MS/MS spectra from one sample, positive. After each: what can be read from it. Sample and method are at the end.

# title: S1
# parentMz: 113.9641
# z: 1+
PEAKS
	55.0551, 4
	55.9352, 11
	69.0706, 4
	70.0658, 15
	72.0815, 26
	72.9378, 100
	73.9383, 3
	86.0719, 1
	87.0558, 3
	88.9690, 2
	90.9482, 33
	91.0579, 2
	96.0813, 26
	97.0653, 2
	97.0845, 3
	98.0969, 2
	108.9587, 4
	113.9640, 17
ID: Likely iron adduct ion: FeC2H4NO+. This scan alone may not settle the call. Eluted at 2 s.

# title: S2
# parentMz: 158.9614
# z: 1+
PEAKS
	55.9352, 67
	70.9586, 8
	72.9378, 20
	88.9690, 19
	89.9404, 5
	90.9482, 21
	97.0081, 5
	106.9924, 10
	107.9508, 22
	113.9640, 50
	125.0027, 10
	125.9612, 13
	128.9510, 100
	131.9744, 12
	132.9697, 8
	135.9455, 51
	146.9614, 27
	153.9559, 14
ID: Likely inorganic or metal-containing ion. Eluted at 3 s.

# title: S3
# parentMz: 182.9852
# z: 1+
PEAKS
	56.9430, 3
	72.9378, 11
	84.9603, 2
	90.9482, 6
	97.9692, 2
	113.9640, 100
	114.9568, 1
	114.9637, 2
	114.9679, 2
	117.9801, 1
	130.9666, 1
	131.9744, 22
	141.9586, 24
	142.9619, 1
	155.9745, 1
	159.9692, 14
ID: Likely inorganic or metal-containing ion. Eluted at 3 s.

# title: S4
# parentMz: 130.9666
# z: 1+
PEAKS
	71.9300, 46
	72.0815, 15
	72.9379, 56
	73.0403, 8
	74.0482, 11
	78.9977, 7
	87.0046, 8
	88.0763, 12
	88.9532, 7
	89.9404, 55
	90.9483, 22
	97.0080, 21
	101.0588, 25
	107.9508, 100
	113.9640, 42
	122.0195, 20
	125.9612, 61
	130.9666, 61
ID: Likely iron adduct ion: FeC2H5NO2+. Eluted at 3 s.

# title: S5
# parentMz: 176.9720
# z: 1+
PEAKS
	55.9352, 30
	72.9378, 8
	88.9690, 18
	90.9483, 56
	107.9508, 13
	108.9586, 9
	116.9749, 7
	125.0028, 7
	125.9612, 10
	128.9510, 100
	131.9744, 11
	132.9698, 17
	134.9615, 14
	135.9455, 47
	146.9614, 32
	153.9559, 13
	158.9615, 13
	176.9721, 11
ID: Likely inorganic or metal-containing ion. Eluted at 4 s.

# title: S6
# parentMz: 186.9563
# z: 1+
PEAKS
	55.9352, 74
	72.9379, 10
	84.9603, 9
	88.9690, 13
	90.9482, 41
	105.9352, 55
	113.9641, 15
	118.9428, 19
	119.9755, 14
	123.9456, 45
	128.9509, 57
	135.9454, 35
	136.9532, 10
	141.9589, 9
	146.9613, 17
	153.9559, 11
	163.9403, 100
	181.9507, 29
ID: Likely inorganic or metal-containing ion. Eluted at 4 s.

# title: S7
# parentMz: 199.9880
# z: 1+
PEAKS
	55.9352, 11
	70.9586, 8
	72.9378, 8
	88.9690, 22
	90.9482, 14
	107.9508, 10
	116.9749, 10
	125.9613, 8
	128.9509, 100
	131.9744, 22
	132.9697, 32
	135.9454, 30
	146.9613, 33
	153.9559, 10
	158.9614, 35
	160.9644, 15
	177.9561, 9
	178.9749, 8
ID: Likely inorganic or metal-containing ion. Eluted at 4 s.

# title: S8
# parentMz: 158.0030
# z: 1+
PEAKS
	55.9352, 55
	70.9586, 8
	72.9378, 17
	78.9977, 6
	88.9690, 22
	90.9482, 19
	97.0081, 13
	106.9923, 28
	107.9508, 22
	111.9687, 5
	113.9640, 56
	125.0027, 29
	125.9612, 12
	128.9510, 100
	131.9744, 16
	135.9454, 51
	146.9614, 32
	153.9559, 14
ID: Likely inorganic or metal-containing ion. Eluted at 5 s.

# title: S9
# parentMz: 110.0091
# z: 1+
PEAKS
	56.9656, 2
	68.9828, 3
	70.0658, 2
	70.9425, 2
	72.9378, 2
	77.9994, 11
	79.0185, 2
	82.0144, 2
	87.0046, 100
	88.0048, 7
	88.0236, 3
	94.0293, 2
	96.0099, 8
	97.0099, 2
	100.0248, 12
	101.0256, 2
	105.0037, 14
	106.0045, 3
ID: Likely magnesium adduct ion: MgC3H4NO2+. Eluted at 6 s.

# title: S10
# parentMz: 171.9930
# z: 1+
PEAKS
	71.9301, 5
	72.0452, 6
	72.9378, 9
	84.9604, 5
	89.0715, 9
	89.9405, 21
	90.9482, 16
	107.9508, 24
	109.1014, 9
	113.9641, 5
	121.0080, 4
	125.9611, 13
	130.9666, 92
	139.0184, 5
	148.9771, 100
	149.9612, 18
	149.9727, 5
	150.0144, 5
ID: Likely inorganic or metal-containing ion. Eluted at 6 s.

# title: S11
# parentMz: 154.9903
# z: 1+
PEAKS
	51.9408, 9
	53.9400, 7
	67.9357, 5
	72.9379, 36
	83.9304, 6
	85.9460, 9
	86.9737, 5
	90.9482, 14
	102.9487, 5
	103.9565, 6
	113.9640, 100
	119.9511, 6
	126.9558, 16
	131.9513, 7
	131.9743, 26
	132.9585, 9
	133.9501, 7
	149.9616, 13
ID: Likely inorganic or metal-containing ion. Eluted at 6 s.

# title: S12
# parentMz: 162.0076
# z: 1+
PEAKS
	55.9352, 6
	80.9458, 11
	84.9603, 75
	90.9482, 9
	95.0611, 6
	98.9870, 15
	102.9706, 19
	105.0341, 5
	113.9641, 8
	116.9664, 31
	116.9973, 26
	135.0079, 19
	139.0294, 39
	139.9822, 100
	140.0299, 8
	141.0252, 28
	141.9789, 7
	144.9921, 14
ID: Likely inorganic or metal-containing ion. Eluted at 9 s.

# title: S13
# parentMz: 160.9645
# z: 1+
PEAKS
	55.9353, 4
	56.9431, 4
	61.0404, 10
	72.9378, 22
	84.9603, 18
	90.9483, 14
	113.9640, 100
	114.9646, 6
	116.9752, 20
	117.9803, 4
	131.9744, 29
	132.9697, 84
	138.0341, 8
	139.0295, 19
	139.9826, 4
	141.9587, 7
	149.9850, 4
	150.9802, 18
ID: Likely inorganic or metal-containing ion. Eluted at 10 s.

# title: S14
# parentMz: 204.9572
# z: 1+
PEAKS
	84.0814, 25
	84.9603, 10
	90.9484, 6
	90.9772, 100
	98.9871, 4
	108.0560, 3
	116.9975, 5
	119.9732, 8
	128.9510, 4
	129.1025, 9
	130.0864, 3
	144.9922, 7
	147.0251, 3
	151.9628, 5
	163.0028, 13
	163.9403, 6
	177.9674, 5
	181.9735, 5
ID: Likely inorganic or metal-containing ion. This scan alone may not settle the call. Eluted at 12 s.

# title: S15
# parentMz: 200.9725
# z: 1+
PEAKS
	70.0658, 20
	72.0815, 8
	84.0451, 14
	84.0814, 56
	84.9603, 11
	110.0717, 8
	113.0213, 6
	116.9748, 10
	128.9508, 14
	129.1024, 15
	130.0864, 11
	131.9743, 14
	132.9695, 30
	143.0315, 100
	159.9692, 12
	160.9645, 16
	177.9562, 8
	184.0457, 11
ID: Likely iron adduct ion: FeC5H7NO4+. This scan alone may not settle the call. Eluted at 13 s.

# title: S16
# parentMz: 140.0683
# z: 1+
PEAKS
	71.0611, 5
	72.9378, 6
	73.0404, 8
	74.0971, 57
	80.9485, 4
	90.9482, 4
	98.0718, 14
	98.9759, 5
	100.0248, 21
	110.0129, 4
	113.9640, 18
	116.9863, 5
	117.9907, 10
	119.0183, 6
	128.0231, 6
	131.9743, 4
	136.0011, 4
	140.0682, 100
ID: Likely inorganic or metal-containing ion. This scan alone may not settle the call. Eluted at 14 s.

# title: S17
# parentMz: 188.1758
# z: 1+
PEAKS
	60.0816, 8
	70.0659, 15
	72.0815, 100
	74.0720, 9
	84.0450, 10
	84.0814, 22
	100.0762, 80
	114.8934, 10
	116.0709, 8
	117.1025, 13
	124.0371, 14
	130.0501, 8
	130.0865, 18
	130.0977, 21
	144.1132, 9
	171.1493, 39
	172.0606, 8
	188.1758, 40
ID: Likely N1-Acetylspermidine, CC(=O)NCCCNCCCCN (C9H21N3O, [M+H]+). Likely class: Carboximidic acids and derivatives. Eluted at 14 s.
Assigned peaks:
  60.0816 C3H10N+
  70.0659 C4H8N+
  72.0815 C4H10N+ (*CCCCN)
  84.0450 C4H6NO+
  84.0814 C5H10N+
  100.0762 C5H10NO+ (*CCCNC(C)=O)
  117.1025 C5H13N2O+ (*NCCCNC(C)=O)
  130.0977 C5H12N3O+ (loss of C4H10)
  144.1132 C6H14N3O+ (loss of C3H8)
  171.1493 C9H19N2O+ (loss of NH3)
  188.1758 precursor
Ranked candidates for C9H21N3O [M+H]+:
  0.77 N1-Acetylspermidine, CC(=O)NCCCNCCCCN
  0.03 N8-Acetylspermidine, CC(=O)NCCCCNCCCN
  0.20 other

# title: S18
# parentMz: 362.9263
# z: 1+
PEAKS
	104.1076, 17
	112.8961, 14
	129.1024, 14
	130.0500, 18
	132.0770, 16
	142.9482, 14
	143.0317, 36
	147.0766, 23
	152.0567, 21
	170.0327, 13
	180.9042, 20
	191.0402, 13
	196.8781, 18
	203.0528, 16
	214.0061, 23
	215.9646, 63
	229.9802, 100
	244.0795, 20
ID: Likely inorganic or metal-containing ion. This scan alone may not settle the call. Eluted at 14 s.

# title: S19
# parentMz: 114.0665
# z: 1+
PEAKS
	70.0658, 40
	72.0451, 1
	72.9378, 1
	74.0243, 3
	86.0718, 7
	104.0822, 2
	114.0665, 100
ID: The ion is C4H8N3O+. Eluted at 15 s.

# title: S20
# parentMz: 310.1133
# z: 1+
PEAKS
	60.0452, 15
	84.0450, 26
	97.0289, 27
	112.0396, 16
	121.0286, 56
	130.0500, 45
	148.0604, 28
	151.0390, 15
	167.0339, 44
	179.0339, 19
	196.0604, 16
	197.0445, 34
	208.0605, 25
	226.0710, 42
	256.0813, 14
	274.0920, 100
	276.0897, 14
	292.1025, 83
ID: Tentatively N-acetylneuraminate, CC(=O)NC1C(O)CC(O)(C(=O)O)OC1C(O)C(O)CO (C11H19NO9, [M+H]+). Likely class: Organooxygen compounds. Eluted at 16 s.
Assigned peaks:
  60.0452 C2H6NO+
  84.0450 C4H6NO+
  97.0289 C5H5O2+
  112.0396 C5H6NO2+
  121.0286 C7H5O2+
  130.0500 C5H8NO3+
  148.0604 C5H10NO4+
  151.0390 C8H7O3+
  167.0339 C8H7O4+
  179.0339 C9H7O4+
  196.0604 C9H10NO4+
  197.0445 C9H9O5+
  208.0605 C10H10NO4+
  226.0710 C10H12NO5+ (loss of CH8O4)
Ranked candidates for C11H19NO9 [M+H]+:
  0.62 N-acetylneuraminate, CC(=O)NC1C(O)CC(O)(C(=O)O)OC1C(O)C(O)CO
  0.08 Aceneuramic acid, CC(=O)NC(C(O)CC(=O)C(=O)O)C(O)C(O)C(O)CO
  0.04 CC(=O)NC(C(O)C(O)CO)C1OC(O)(C(=O)O)CC1O
  0.03 CC(=O)NC1C(O)CC2(OC1C(O)C(O)CO)OC2(O)O
  0.23 other

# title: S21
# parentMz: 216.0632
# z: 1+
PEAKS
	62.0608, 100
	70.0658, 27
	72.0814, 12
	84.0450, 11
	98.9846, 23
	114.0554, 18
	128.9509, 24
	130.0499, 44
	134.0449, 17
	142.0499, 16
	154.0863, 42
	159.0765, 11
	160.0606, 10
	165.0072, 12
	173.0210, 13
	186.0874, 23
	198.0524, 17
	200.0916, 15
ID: Likely glycerol-3-phosphoethanolamine, NCCOP(=O)(O)OCC(O)CO (C5H14NO6P, [M+H]+). Eluted at 17 s.
Assigned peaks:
  62.0608 C2H8NO+
  70.0658 C4H8N+
  72.0814 C4H10N+
  84.0450 C4H6NO+
  98.9846 H4O4P+
  114.0554 C5H8NO2+
  130.0499 C5H8NO3+ (loss of H7O3P)
  173.0210 C3H10O6P+ (loss of C2H5N)
  198.0524 C5H13NO5P+ (loss of H2O)
Ranked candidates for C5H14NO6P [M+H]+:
  0.84 glycerol-3-phosphoethanolamine, NCCOP(=O)(O)OCC(O)CO
  0.16 other

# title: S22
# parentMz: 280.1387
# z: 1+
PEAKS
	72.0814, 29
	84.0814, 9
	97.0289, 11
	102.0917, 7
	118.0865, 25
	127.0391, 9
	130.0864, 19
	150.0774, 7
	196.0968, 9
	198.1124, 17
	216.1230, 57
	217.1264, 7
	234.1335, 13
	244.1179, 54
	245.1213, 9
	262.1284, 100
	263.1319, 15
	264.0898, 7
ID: Likely formula C11H21NO7 ([M+H]+, ion C11H22NO7+). Likely class: Carboxylic acids and derivatives. Eluted at 18 s.
Assigned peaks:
  72.0814 C4H10N+
  84.0814 C5H10N+
  97.0289 C5H5O2+
  102.0917 C5H12NO+
  118.0865 C5H12NO2+
  127.0391 C6H7O3+
  130.0864 C6H12NO2+
  150.0774 C5H12NO4+
  196.0968 C10H14NO3+ (loss of CH8O4)
  198.1124 C10H16NO3+ (loss of CH6O4)
  216.1230 C10H18NO4+ (loss of CH2O2 + H2O)
  234.1335 C10H20NO5+ (loss of CH2O2)
  244.1179 C11H18NO5+ (loss of 2 H2O)
Ranked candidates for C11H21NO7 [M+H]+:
  0.14 CC(C)C(NCC(=O)C(O)C(O)C(O)CO)C(=O)O
  0.11 N-(1-Deoxy-1-fructosyl)valine, CC(C)C(NCC1(O)OC(CO)C(O)C1O)C(=O)O
  0.09 N-(1-deoxy-fructopyranos-1-yl)-valine betaine, CC(C)C(NCC1(O)OCC(O)C(O)C1O)C(=O)O
  0.66 other

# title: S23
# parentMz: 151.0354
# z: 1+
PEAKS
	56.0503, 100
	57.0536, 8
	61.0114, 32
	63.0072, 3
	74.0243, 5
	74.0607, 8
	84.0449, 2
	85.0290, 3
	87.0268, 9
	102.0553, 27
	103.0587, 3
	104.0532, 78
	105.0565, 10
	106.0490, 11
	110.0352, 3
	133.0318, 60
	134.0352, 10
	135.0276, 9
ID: Likely magnesium adduct ion: MgC5H7N2O2+. This scan alone may not settle the call. Eluted at 19 s.

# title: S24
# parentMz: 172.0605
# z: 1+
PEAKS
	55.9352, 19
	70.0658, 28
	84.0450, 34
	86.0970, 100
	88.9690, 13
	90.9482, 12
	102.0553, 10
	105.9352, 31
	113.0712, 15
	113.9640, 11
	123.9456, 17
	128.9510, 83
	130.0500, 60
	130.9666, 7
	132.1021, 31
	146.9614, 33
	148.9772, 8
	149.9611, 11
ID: The ion is C7H10NO4+. Another ion of the same compound would help confirm this. Much of the strong signal is not assigned to this ion. Eluted at 21 s.

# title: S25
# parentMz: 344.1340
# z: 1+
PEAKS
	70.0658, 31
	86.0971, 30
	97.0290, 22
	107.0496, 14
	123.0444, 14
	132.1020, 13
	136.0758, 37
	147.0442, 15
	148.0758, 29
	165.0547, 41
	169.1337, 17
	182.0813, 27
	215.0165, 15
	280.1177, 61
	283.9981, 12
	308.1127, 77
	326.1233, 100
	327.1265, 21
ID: The ion is C15H22NO8+. Likely class: Carboxylic acids and derivatives. Eluted at 21 s.
Assigned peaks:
  70.0658 C4H8N+
  86.0971 C5H12N+
  97.0290 C5H5O2+
  107.0496 C7H7O+
  123.0444 C7H7O2+
  132.1020 C6H14NO2+
  136.0758 C8H10NO+
  147.0442 C9H7O2+
  148.0758 C9H10NO+
  165.0547 C9H9O3+
  182.0813 C9H12NO3+

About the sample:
Species named by the depositors: Homo sapiens
Acquired on: Q Exactive
Study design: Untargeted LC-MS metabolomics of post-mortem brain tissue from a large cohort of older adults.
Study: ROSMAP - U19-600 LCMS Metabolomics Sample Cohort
Tags: brain
